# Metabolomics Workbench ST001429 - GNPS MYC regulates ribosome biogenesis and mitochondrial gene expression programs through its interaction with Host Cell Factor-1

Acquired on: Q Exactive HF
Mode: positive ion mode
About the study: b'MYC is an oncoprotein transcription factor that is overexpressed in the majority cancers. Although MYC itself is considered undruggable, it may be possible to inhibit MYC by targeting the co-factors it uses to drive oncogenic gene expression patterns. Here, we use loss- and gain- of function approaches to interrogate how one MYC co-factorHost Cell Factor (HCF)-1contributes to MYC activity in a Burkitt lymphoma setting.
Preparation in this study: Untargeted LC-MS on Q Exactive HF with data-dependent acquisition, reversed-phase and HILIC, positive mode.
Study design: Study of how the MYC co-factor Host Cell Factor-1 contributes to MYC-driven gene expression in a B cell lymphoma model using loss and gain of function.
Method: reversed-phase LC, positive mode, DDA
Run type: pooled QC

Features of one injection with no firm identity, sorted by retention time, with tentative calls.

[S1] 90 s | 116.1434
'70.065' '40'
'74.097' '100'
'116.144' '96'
Ion C7H18N+, likely [M+H]+ of C7H17N; structure open. Likely class: Organonitrogen compounds. A better scan would help confirm this.
Possible structures for C7H17N [M+H]+ (probability): Butylisopropylamine, CCCCNC(C)C 0.16; methanidyl(dipropyl)azanium, [CH2-][NH+](CCC)CCC 0.03; something else 0.81
Peak assignments: 74.097: C4H12N+ loss of C3H6; 116.144: C7H18N+ precursor

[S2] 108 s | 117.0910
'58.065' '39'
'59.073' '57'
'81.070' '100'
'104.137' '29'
Ion C6H13O2+, likely [M+H]+ of C6H12O2; structure open. Much of the strong signal is not assigned to this ion.

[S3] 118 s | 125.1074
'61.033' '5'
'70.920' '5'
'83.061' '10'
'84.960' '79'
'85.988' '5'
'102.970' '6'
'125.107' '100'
Losses from the precursor: C3H6 to 83.061. Low-mass fragments fit 83.061 C4H7N2+. No formula scored well. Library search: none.

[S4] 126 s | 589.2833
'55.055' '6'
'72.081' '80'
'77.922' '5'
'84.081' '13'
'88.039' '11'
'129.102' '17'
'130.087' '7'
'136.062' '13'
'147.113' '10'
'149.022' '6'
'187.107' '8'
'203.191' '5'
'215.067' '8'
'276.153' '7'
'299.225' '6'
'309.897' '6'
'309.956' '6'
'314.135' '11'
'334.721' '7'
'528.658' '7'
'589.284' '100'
Low-mass fragments fit 147.113 C6H15N2O2+, 136.062 C5H6N5+, 130.087 C6H12NO2+, 129.102 C6H13N2O+, 88.039 C3H6NO2+, 84.081 C5H10N+, 72.081 C4H10N+, 55.055 C4H7+. Often a marker: 136.062 (protonated adenine), 84.081 (lysine or pipecolate immonium); isomers are possible. No formula scored well. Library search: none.

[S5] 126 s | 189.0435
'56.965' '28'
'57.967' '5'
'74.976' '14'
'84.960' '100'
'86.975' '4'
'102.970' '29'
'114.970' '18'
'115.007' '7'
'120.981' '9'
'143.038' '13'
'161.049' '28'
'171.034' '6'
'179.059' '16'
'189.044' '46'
Reads as calcium adduct ion (CaC6H13O4+).

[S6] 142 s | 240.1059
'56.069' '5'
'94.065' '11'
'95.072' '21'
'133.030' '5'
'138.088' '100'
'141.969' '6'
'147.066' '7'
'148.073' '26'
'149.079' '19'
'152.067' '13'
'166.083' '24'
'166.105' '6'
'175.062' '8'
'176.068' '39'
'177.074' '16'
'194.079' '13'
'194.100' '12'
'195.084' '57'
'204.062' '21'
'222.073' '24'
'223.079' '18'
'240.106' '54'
Losses from the precursor: NH3 to 223.079, CH3NO to 195.084, CH2O2 to 194.100. Low-mass fragments fit 94.065 C6H8N+. No formula scored well. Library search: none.

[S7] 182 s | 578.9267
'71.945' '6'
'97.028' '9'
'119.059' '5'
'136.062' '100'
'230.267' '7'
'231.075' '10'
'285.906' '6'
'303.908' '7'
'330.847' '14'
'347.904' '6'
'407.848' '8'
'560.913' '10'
Low-mass fragments fit 136.062 C5H6N5+, 97.028 C5H5O2+. Often a marker: 136.062 (protonated adenine); isomers are possible. No formula scored well. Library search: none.

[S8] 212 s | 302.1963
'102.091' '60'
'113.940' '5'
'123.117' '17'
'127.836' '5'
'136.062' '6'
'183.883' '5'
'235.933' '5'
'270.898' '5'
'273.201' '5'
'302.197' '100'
Ion C15H28NO5+, likely [M+H]+ of C15H27NO5; structure open.
Possible structures for C15H27NO5 [M+H]+ (probability): CC1(C)CC(OC(=O)CCC(=O)O)CC(C)(C)N1CCO 0.10; CCON1C(C)(C)CC(OC(=O)CCC(=O)O)CC1(C)C 0.04; something else 0.86
Peak assignments: 102.091: C5H12NO+; 123.117: C9H15+; 302.197: C15H28NO5+ precursor

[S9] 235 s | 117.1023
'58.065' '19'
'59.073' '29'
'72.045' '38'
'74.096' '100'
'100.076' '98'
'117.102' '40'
[M+H]+ of C5H12N2O, probably 1,1-diethylurea, CCN(CC)C(N)=O. Likely class: Organic carbonic acids and derivatives.
Possible structures for C5H12N2O [M+H]+ (probability): 1,1-diethylurea, CCN(CC)C(N)=O 0.74; something else 0.26
Peak assignments: 58.065: C3H8N+ loss of C2H5NO; 72.045: C3H6NO+ loss of C2H7N; 74.096: C4H12N+ loss of HNCO; 100.076: C5H10NO+ loss of NH3; 117.102: C5H13N2O+ precursor

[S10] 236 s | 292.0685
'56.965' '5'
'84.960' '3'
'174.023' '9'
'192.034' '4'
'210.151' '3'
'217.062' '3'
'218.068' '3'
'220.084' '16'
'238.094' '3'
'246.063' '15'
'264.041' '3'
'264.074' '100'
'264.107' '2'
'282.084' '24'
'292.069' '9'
Losses from the precursor: CO to 264.074, CH2O2 to 246.063. No formula scored well. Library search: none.

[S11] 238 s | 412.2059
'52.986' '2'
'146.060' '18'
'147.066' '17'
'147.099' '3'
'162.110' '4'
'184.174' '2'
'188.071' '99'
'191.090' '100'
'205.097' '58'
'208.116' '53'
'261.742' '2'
Low-mass fragments fit 147.066 C7H7N4+. Formula candidates: C23H30N3O2S+ (score 0.37, explains 76%). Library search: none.

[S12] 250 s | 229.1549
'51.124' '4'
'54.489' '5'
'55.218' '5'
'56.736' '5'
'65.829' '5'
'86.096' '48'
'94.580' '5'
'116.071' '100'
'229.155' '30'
Ion C11H21N2O3+, likely [M+H]+ of C11H20N2O3; structure open. Likely class: Carboxylic acids and derivatives.
Possible structures for C11H20N2O3 [M+H]+ (probability): H-Ile-Pro-OH, CCC(C)C(N)C(=O)N1CCCC1C(=O)O 0.29; Leucylproline, CC(C)CC(N)C(=O)N1CCCC1C(=O)O 0.17; something else 0.54
Peak assignments: 86.096: C5H12N+; 116.071: C5H10NO2+; 229.155: C11H21N2O3+ precursor

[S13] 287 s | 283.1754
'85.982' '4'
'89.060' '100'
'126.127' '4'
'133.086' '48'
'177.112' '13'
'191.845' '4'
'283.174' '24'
[M+H]+ of C12H26O7, probably Hexaethylene glycol, OCCOCCOCCOCCOCCOCCO. Likely class: Organooxygen compounds.
Possible structures for C12H26O7 [M+H]+ (probability): Hexaethylene glycol, OCCOCCOCCOCCOCCOCCO 0.83; something else 0.17
Peak assignments: 89.060: C4H9O2+; 133.086: C6H13O3+; 177.112: C8H17O4+; 283.174: C12H27O7+ precursor

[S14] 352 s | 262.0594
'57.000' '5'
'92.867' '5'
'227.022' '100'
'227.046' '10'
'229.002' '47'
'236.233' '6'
Losses from the precursor: H2O + NH3 to 227.022. Formula candidates: C6H16NO8S+ (score 0.13, explains 49%). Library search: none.

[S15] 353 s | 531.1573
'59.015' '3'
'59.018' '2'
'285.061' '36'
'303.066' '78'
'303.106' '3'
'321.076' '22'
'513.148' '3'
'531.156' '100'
Formula candidates: C20H27N4O13+ (score 0.49, explains 79%). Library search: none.

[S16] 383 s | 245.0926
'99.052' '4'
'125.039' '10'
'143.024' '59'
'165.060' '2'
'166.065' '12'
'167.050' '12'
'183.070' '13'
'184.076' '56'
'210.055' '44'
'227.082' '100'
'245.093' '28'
Losses from the precursor: H2O to 227.082, H2O + NH3 to 210.055. Formula candidates: C13H13N2O3+ (score 0.87, explains 75%). If right, neutral C13H12N2O3, [M+H]+. Assuming C13H13N2O3+: main product ions: 227.082 C13H11N2O2+, 210.055 C13H8NO2+, 184.076 C12H10NO+, 167.050 C12H7O+, 166.065 C12H8N+. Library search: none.
